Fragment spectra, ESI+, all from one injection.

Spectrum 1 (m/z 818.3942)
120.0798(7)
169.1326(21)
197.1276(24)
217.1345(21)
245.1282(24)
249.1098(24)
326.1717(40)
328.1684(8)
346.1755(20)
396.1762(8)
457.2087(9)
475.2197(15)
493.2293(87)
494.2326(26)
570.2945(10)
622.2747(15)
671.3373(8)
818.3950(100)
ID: C38H56N7O13+; most likely C38H55N7O13 as [M+H]+. No structure assigned. tR 3.2 min.
Candidates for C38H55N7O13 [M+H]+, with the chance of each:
- CC(C)C(NC(=O)C1CCCN1)C(=O)NC(CCC(=O)O)C(=O)N1CCCC1C(=O)NC(Cc1ccccc1)C(=O)NC(C(=O)NC(CCC(=O)O)C(=O)O)C(C)O (in silico): 18%
- not listed: 82%

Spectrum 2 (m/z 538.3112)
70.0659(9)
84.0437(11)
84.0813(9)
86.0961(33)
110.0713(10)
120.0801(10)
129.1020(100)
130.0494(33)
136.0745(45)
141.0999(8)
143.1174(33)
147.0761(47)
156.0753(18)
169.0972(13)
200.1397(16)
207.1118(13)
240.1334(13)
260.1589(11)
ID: Small ions: 130.0494 C5H8NO3+, 86.0961 C5H12N+, 84.0813 C5H10N+, 84.0437 C4H6NO+, 70.0659 C4H8N+. Often a marker: 86.0961 (leucine or isoleucine immonium); isomers are possible. Formula: undetermined. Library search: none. tR 3.2 min.

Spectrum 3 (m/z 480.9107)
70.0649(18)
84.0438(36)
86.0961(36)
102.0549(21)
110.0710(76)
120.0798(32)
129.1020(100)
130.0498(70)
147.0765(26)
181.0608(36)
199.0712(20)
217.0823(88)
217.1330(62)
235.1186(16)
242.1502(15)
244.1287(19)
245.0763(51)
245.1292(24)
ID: Small ions: 130.0498 C5H8NO3+, 102.0549 C4H8NO2+, 86.0961 C5H12N+, 84.0438 C4H6NO+, 70.0649 C4H8N+. Often a marker: 86.0961 (leucine or isoleucine immonium), 84.0438 (glutamate or glutamine fragment), 70.0649 (proline immonium); isomers are possible. Formula: undetermined. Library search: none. tR 3.2 min.

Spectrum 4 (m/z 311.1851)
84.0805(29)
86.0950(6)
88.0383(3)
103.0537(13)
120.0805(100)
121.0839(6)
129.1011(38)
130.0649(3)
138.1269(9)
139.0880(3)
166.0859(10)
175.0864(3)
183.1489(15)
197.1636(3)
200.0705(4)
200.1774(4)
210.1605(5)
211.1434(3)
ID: Small ions: 138.1269 C9H16N+, 103.0537 C8H7+, 86.0950 C5H12N+, 84.0805 C5H10N+. Often a marker: 84.0805 (lysine or pipecolate immonium); isomers are possible. Formula: undetermined. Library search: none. tR 3.2 min.

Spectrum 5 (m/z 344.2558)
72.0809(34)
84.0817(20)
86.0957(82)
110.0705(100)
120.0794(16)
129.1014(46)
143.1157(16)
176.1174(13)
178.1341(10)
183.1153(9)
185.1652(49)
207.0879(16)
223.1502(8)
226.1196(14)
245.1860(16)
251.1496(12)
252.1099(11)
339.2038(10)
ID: Tentative composition C17H34N3O4+. A better scan would help confirm this. tR 3.2 min.
Candidates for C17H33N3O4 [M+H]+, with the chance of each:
- Leu-Val-Ile, CCC(C)C(NC(=O)C(NC(=O)C(N)CC(C)C)C(C)C)C(=O)O: 10%
- Ile-Val-Leu, CCC(C)C(N)C(=O)NC(C(=O)NC(CC(C)C)C(=O)O)C(C)C: 5%
- Ile-Ile-Val, CCC(C)C(N)C(=O)NC(C(=O)NC(C(=O)O)C(C)C)C(C)CC: 4%
- CCCC(N)C(=O)NC(C(=O)NC(C(=O)O)C(C)CC)C(C)CC (in silico): 3%
- not listed: 78%

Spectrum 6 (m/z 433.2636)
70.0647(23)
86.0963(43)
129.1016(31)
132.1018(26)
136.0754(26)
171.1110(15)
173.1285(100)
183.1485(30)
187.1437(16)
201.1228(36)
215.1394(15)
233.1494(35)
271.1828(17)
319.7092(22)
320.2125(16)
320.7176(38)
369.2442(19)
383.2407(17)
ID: Mass differences fit CH2O2 + H2O to 369.2442. Small ions: 132.1018 C6H14NO2+, 86.0963 C5H12N+, 70.0647 C4H8N+. Often a marker: 86.0963 (leucine or isoleucine immonium), 70.0647 (proline immonium); isomers are possible. Formula: undetermined. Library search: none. tR 3.2 min.

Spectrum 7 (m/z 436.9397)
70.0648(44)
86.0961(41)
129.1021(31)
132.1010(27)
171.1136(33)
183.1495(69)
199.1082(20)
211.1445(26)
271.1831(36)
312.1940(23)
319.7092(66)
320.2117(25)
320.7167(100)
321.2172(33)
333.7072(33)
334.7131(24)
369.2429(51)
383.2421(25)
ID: Small ions: 86.0961 C5H12N+, 70.0648 C4H8N+. Often a marker: 86.0961 (leucine or isoleucine immonium), 70.0648 (proline immonium); isomers are possible. Formula: undetermined. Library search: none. tR 3.3 min.

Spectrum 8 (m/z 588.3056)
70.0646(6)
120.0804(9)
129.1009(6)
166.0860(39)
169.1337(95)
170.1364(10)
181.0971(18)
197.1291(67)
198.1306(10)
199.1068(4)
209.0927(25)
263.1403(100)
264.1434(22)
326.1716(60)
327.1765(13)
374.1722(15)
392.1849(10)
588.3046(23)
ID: Likely CC(C)C(NC(=O)C1CCCN1)C(=O)NC(CCC(=O)O)C(=O)N1CCCC1C(=O)NC(Cc1ccccc1)C(=O)O or a close isomer (C29H41N5O8, [M+H]+). tR 3.3 min.
Candidates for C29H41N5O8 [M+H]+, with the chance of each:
- CC(C)C(NC(=O)C1CCCN1)C(=O)NC(CCC(=O)O)C(=O)N1CCCC1C(=O)NC(Cc1ccccc1)C(=O)O: 79%
- not listed: 21%

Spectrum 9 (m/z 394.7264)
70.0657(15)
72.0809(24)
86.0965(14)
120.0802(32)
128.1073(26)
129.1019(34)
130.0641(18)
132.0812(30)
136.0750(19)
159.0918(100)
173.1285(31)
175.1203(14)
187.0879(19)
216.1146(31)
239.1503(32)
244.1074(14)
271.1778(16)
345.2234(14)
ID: Small ions: 132.0812 C9H10N+, 130.0641 C9H8N+, 128.1073 C7H14NO+, 72.0809 C4H10N+, 70.0657 C4H8N+. Often a marker: 130.0641 (indole methylene), 70.0657 (proline immonium); isomers are possible. Formula: undetermined. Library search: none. tR 3.3 min.

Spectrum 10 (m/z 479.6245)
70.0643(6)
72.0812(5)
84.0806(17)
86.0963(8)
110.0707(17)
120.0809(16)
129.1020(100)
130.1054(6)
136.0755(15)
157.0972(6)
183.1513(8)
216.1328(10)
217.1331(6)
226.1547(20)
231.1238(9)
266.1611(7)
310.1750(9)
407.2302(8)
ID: Small ions: 136.0755 C8H10NO+, 86.0963 C5H12N+, 84.0806 C5H10N+, 70.0643 C4H8N+. Often a marker: 84.0806 (lysine or pipecolate immonium); isomers are possible. Formula: undetermined. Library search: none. tR 3.3 min.

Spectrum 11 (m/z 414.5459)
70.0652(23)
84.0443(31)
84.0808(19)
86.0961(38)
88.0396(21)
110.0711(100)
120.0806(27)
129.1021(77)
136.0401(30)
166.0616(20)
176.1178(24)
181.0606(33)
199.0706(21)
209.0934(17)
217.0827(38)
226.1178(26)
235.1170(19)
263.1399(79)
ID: Small ions: 129.1021 C6H13N2O+, 88.0396 C3H6NO2+, 86.0961 C5H12N+, 84.0443 C4H6NO+, 70.0652 C4H8N+. Often a marker: 86.0961 (leucine or isoleucine immonium), 84.0443 (glutamate or glutamine fragment), 70.0652 (proline immonium); isomers are possible. Formula: undetermined. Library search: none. tR 3.3 min.

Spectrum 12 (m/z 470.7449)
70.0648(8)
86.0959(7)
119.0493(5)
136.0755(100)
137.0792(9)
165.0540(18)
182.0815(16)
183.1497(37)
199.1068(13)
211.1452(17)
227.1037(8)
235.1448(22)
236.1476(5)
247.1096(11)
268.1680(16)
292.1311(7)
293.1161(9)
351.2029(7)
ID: Small ions: 136.0755 C8H10NO+, 86.0959 C5H12N+, 70.0648 C4H8N+. Often a marker: 136.0755 (tyrosine immonium); isomers are possible. Formula: undetermined. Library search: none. tR 3.3 min.

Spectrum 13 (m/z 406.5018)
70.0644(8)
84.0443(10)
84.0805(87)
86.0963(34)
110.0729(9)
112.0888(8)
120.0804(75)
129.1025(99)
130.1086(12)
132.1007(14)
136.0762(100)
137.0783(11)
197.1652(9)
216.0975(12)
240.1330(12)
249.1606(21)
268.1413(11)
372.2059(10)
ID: Small ions: 136.0762 C8H10NO+, 129.1025 C6H13N2O+, 86.0963 C5H12N+, 84.0805 C5H10N+, 84.0443 C4H6NO+. Often a marker: 136.0762 (tyrosine immonium), 86.0963 (leucine or isoleucine immonium), 84.0805 (lysine or pipecolate immonium); isomers are possible. Formula: undetermined. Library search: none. tR 3.4 min.

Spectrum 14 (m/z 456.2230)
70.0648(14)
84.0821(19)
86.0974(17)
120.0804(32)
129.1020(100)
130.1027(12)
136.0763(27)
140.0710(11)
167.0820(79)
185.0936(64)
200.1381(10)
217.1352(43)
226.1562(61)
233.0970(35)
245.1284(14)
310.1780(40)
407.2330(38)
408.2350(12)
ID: Small ions: 140.0710 C7H10NO2+, 70.0648 C4H8N+. Formula: undetermined. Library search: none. tR 3.4 min.

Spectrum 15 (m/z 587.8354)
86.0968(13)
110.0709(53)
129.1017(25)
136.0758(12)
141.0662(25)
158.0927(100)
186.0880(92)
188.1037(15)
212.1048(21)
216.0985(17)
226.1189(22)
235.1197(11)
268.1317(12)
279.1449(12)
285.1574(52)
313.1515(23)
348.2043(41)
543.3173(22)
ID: Small ions: 136.0758 C8H10NO+, 86.0968 C5H12N+. Formula: undetermined. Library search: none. tR 3.4 min.

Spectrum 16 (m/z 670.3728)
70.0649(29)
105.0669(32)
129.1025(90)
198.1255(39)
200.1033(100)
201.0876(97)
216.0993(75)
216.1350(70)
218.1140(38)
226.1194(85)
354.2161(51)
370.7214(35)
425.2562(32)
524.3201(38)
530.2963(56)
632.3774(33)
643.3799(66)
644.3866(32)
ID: Small ions: 129.1025 C6H13N2O+, 70.0649 C4H8N+. Often a marker: 70.0649 (proline immonium); isomers are possible. Formula: undetermined. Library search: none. tR 3.4 min.

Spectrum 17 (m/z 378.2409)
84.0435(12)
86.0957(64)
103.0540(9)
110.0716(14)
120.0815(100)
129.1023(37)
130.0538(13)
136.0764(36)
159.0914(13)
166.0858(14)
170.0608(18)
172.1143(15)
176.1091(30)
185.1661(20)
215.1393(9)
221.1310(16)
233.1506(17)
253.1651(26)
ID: Tentative composition C20H32N3O4+. tR 3.4 min.

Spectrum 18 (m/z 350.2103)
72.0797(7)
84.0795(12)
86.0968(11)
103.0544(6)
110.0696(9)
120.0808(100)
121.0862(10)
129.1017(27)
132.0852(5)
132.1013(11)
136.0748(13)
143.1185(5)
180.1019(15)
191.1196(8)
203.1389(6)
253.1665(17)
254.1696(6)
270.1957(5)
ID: Small ions: 103.0544 C8H7+, 86.0968 C5H12N+, 84.0795 C5H10N+, 72.0797 C4H10N+. Formula: undetermined. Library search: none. tR 3.4 min.

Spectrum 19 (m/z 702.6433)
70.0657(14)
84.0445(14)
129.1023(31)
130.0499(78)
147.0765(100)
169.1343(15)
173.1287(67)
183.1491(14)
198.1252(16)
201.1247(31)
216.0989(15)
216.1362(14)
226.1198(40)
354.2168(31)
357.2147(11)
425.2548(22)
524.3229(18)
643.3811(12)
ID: Small ions: 130.0499 C5H8NO3+, 129.1023 C6H13N2O+, 84.0445 C4H6NO+, 70.0657 C4H8N+. Formula: undetermined. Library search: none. tR 3.4 min.

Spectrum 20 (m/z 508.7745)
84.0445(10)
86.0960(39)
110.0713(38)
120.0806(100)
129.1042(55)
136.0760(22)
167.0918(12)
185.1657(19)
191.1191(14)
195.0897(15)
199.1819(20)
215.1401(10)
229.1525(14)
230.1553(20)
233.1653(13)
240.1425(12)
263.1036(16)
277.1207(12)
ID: Small ions: 136.0760 C8H10NO+, 86.0960 C5H12N+, 84.0445 C4H6NO+. Often a marker: 136.0760 (tyrosine immonium), 86.0960 (leucine or isoleucine immonium); isomers are possible. Formula: undetermined. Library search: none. tR 3.5 min.

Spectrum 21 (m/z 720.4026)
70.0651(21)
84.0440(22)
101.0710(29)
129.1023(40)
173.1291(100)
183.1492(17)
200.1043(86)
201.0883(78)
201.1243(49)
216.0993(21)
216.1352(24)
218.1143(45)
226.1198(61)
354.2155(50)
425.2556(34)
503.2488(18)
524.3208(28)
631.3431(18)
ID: Small ions: 129.1023 C6H13N2O+, 101.0710 C4H9N2O+, 84.0440 C4H6NO+, 70.0651 C4H8N+. Often a marker: 84.0440 (glutamate or glutamine fragment), 70.0651 (proline immonium); isomers are possible. Formula: undetermined. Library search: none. tR 3.5 min.

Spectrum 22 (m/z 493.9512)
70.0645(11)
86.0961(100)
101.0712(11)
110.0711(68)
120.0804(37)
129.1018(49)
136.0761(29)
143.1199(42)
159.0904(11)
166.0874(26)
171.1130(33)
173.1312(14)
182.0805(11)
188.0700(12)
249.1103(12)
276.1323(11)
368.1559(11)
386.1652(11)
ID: Small ions: 159.0904 C10H11N2+, 136.0761 C8H10NO+, 101.0712 C4H9N2O+, 86.0961 C5H12N+, 70.0645 C4H8N+. Often a marker: 136.0761 (tyrosine immonium), 86.0961 (leucine or isoleucine immonium); isomers are possible. Formula: undetermined. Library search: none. tR 3.5 min.

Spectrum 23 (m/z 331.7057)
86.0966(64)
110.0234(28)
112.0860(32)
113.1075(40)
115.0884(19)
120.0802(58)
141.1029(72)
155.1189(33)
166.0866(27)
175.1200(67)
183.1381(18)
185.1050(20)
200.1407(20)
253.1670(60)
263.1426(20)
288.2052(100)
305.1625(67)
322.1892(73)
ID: Small ions: 113.1075 C6H13N2+, 110.0234 C5H4NO2+, 86.0966 C5H12N+. Often a marker: 86.0966 (leucine or isoleucine immonium); isomers are possible. Formula: undetermined. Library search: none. tR 3.5 min.

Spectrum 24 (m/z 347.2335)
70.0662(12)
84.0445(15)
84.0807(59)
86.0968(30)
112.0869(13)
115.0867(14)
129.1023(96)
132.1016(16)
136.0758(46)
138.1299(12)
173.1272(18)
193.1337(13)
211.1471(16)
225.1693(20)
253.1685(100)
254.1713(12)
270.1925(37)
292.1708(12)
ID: Small ions: 136.0758 C8H10NO+, 129.1023 C6H13N2O+, 86.0968 C5H12N+, 84.0807 C5H10N+, 84.0445 C4H6NO+. Often a marker: 136.0758 (tyrosine immonium), 86.0968 (leucine or isoleucine immonium), 84.0807 (lysine or pipecolate immonium); isomers are possible. Formula candidates: C20H31N2O3+, score 0.49. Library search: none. tR 3.5 min.

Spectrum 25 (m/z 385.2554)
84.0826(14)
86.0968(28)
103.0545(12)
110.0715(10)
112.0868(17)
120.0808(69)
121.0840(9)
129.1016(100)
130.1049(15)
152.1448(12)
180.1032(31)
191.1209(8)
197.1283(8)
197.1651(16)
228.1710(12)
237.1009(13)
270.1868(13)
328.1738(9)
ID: Small ions: 103.0545 C8H7+, 86.0968 C5H12N+. Often a marker: 86.0968 (leucine or isoleucine immonium); isomers are possible. Formula: undetermined. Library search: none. tR 3.5 min.

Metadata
Source: Mus musculus
MS platform: impact
Method: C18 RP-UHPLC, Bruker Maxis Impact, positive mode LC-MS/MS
Tags: GNPS, Metabolomics, mus musculus
